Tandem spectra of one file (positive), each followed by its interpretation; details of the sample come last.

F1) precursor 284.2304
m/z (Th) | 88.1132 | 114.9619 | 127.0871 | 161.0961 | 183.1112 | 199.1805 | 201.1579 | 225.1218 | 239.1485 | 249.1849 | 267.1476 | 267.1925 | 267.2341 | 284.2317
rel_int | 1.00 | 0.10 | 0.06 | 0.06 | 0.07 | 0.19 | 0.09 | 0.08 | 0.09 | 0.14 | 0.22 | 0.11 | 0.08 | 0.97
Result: By mass alone: 88.1132 C5H14N+. RT = 16.6 min

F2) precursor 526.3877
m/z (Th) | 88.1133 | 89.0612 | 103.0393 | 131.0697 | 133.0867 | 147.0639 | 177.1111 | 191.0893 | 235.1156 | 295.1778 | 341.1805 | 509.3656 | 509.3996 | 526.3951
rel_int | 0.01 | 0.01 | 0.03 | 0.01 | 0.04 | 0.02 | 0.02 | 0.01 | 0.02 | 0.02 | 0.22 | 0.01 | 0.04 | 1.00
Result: By mass alone: 133.0867 C6H13O3+, 103.0393 C4H7O3+. RT = 17.0 min

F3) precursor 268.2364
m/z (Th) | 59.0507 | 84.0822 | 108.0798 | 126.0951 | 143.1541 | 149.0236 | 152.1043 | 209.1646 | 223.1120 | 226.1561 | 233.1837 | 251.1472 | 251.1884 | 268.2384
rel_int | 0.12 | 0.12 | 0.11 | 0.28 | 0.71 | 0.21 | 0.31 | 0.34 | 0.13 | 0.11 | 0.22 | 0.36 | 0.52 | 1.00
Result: Losses from the precursor: C3H9N to 209.1646. By mass alone: 143.1541 C8H19N2+. RT = 17.9 min

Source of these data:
Species: Homo sapiens
Run details: method: positive mode; material: postmortem serum; clinical group: Sudden Infant Death Syndrome
Title: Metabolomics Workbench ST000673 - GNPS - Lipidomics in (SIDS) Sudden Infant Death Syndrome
